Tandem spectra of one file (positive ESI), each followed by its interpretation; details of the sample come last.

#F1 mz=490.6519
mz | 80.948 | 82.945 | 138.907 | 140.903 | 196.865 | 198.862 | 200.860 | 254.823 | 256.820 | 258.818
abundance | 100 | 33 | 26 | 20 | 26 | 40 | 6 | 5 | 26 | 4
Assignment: Likely inorganic or metal-containing ion. (p = 0.80). tR 20.6 min.

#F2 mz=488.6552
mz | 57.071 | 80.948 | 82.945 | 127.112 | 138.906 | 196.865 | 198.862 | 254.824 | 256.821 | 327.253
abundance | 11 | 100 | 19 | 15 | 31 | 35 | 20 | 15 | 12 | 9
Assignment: Likely inorganic or metal-containing ion. (p = 0.80). tR 20.5 min.

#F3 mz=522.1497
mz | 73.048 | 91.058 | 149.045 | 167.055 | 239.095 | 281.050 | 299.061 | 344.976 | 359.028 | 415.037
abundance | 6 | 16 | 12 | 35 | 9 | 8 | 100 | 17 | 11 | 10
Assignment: Likely siloxane background ion. (p = 0.95). tR 20.8 min.

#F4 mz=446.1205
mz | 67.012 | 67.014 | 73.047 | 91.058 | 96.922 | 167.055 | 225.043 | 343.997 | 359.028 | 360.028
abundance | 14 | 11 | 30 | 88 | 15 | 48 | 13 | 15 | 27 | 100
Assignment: Likely siloxane background ion. (p = 0.95). tR 20.1 min.

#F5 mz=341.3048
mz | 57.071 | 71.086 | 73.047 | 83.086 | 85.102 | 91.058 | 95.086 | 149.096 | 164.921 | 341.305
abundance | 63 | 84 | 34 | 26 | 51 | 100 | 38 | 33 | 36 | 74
ion | C4H9+ | C5H11+ | - | C6H11+ | C6H13+ | - | C7H11+ | C10H13O+ | - | precursor
Assignment: Ion formula C21H41O3+; adduct and structure open. Class: Glycerolipids. (p = 1.00). tR 20.4 min.

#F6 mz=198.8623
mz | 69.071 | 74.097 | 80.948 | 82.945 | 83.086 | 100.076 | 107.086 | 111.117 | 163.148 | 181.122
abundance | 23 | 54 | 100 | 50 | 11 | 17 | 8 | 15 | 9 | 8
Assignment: No formula scored well. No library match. tR 20.4 min.

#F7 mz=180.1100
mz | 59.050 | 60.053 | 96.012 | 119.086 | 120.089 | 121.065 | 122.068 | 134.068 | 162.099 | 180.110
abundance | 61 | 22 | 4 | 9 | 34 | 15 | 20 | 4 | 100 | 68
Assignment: Precursor loses H2O to 162.099, C2H4O2 to 120.089. Fragments with one fitting formula: 59.050 C3H7O+. No formula scored well. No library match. tR 20.3 min.

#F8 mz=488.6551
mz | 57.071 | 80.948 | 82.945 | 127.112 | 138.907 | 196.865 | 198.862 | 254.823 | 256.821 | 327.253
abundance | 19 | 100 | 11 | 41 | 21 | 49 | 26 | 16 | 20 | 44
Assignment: Likely inorganic or metal-containing ion. (p = 0.80). tR 19.9 min.

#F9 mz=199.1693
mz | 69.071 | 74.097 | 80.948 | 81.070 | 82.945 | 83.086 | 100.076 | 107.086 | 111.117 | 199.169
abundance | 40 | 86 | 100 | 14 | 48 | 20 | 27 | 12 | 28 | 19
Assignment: Likely formula C12H22O2 ([M+H]+, ion C12H23O2+). Much of the strong signal is not assigned to this ion. tR 20.3 min.

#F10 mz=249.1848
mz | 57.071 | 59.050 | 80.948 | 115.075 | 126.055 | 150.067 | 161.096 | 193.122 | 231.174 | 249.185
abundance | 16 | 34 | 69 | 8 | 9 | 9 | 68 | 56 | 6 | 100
ion | C4H9+ | C3H7O+ | - | C6H11O2+ | - | C9H10O2+• | C11H13O+ loss of C5H12O | C12H17O2+ loss of C4H8 | C16H23O+ loss of H2O | precursor
Assignment: Likely formula C16H24O2 ([M+H]+, ion C16H25O2+). (p = 0.96). tR 20.7 min.

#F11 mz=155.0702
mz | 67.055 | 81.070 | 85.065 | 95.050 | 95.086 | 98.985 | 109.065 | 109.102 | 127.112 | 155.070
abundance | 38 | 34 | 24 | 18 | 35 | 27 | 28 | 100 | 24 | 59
ion | C5H7+ loss of C3H4O3 | C6H9+ loss of C2H2O3 | C5H9O+ loss of C3H2O2 | C6H7O+ loss of C2H4O2 | - | - | C7H9O+ loss of CH2O2 | - | - | precursor
Assignment: Likely formula C8H10O3 ([M+H]+, ion C8H11O3+). (p = 0.71). tR 20.4 min.

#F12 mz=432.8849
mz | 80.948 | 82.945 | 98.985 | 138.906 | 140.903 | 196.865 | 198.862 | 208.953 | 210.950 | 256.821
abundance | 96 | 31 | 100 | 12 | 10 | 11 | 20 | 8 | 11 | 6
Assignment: Likely inorganic or metal-containing ion. (p = 0.80). tR 20.6 min.

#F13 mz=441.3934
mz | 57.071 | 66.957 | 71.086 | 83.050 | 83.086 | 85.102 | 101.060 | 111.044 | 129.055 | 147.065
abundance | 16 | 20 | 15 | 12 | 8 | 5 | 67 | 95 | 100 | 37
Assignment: Tentative formulas, best first: C27H53O4+, score 0.89. The first would be C27H52O4 as [M+H]+. Under C27H53O4+: peaks explained: 147.065 C6H11O4+, 129.055 C6H9O3+, 111.044 C6H7O2+, 101.060 C5H9O2+, 85.102 C6H13+, 83.086 C6H11+, 83.050 C5H7O+, 71.086 C5H11+, 57.071 C4H9+. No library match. tR 20.2 min.

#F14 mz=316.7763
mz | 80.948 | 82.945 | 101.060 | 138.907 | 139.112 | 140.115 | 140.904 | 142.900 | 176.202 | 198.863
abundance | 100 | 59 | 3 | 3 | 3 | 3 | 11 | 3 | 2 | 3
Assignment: Likely inorganic or metal-containing ion. (p = 0.80). tR 20.5 min.

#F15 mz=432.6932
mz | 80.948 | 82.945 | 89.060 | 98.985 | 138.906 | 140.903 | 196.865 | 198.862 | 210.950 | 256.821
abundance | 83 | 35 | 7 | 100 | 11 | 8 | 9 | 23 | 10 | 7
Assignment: Likely inorganic or metal-containing ion. (p = 0.80). tR 19.9 min.

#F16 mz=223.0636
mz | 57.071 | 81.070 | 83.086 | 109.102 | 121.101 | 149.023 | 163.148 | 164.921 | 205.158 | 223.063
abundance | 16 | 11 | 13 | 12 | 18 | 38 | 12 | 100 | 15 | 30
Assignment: Fragments with one fitting formula: 83.086 C6H11+, 81.070 C6H9+, 57.071 C4H9+. No formula scored well. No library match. tR 20.3 min.

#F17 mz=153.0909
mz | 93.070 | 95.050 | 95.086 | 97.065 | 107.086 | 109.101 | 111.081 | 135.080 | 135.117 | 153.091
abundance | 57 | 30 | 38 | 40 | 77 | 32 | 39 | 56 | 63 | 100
ion | C7H9+ loss of C2H4O2 | C6H7O+ loss of C3H6O | C7H11+ loss of C2H2O2 | C6H9O+ loss of C3H4O | C8H11+ loss of CH2O2 | C8H13+ loss of CO2 | C7H11O+ loss of C2H2O | C9H11O+ loss of H2O | - | precursor
Assignment: Likely formula C9H12O2 ([M+H]+, ion C9H13O2+). (p = 0.76). tR 20.2 min.

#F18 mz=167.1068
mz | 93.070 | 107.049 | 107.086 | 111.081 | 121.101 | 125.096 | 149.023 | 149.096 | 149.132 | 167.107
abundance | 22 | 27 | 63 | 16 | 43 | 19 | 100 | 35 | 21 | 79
ion | C7H9+ loss of C3H6O2 | C7H7O+ loss of C3H8O | C8H11+ loss of C2H4O2 | C7H11O+ loss of C3H4O | C9H13+ loss of CH2O2 | C8H13O+ loss of C2H2O | - | C10H13O+ loss of H2O | - | precursor
Assignment: Likely formula C10H14O2 ([M+H]+, ion C10H15O2+). (p = 0.78). tR 20.3 min.

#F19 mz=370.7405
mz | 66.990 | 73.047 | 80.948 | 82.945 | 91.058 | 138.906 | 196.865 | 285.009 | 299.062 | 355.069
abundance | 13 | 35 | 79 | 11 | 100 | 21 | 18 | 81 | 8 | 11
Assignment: Reads as salt cluster ion (Cl6Na7+). (p = 0.61). tR 20.0 min.

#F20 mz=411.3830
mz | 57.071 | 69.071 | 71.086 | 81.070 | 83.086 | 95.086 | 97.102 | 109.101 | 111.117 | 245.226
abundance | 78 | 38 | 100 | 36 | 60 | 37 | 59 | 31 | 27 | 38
ion | C4H9+ | C5H9+ | C5H11+ | C6H9+ | C6H11+ | C7H11+ | C7H13+ | C8H13+ | C8H15+ | -
Assignment: Likely formula C26H50O3 ([M+H]+, ion C26H51O3+). (p = 0.79). tR 20.8 min.

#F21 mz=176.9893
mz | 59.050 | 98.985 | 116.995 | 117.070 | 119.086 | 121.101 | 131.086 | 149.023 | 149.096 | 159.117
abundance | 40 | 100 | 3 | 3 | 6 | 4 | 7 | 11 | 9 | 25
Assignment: No formula scored well. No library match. tR 20.3 min.

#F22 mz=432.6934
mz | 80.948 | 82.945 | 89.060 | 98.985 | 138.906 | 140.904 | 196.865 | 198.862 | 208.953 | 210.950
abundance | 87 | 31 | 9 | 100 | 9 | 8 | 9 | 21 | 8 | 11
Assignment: Likely inorganic or metal-containing ion. (p = 0.80). tR 20.5 min.

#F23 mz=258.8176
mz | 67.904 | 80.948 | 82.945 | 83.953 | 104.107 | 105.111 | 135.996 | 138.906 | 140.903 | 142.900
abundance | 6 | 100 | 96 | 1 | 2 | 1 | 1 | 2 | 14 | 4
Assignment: Likely inorganic or metal-containing ion. (p = 0.80). tR 20.7 min.

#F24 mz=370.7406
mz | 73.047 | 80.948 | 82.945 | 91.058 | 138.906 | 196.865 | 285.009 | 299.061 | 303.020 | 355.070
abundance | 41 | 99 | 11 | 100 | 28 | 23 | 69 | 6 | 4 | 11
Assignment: Reads as salt cluster ion (Cl6Na7+). (p = 0.61). tR 20.7 min.

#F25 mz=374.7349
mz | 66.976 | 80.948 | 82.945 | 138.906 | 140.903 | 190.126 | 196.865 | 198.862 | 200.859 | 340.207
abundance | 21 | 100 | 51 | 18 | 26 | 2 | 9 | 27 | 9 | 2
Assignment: Likely inorganic or metal-containing ion. (p = 0.80). tR 20.4 min.

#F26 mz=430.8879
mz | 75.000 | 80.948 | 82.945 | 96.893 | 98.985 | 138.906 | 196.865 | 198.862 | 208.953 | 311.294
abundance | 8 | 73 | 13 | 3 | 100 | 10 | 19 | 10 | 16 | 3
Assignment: Likely inorganic or metal-containing ion. (p = 0.80). tR 20.6 min.

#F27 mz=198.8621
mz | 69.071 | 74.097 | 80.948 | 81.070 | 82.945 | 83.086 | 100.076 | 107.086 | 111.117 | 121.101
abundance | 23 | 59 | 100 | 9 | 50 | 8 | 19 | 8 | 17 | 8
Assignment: No formula scored well. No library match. tR 19.9 min.

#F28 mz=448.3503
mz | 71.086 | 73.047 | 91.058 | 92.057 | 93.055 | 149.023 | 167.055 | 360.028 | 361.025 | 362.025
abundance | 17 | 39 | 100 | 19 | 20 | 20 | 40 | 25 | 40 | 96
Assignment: Fragments with one fitting formula: 93.055 C3H9O3+, 71.086 C5H11+. No formula scored well. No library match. tR 19.9 min.

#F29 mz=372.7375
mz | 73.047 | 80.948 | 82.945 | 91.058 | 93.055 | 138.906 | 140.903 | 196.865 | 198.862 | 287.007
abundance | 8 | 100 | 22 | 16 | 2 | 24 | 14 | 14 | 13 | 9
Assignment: Likely inorganic or metal-containing ion. (p = 0.80). tR 20.7 min.

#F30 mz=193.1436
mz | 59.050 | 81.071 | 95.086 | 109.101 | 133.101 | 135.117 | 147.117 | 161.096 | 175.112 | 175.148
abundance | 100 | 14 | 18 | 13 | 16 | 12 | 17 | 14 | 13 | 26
ion | C3H7O+ | C6H9+ | C7H11+ loss of C2H10O4 | C8H13+ loss of CH8O4 | - | - | - | - | - | -
Assignment: Likely formula C9H20O4 ([M+H]+, ion C9H21O4+). (p = 0.70). tR 20.5 min.

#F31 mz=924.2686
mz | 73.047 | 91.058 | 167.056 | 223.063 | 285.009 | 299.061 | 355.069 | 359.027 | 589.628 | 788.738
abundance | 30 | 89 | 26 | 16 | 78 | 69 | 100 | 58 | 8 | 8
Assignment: Likely siloxane background ion. (p = 0.95). tR 19.9 min.

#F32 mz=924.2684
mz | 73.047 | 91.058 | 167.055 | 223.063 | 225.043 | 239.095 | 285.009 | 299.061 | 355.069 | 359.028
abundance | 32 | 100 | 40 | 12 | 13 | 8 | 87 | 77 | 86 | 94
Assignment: Likely siloxane background ion. (p = 0.95). tR 20.6 min.

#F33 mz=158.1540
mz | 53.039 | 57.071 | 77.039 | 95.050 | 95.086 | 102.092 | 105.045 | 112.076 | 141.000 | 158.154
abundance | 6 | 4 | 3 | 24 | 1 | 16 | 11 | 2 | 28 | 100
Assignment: Likely formula C9H19NO ([M+H]+, ion C9H20NO+). tR 20.5 min.

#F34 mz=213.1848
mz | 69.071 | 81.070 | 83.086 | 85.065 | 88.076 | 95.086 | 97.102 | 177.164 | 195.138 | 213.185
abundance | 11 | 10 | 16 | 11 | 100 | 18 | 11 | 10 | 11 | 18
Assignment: Ion formula C13H25O2+; adduct and structure open. tR 20.3 min.

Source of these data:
Instrument: Q Exactive
Sample: run type: blank
Study: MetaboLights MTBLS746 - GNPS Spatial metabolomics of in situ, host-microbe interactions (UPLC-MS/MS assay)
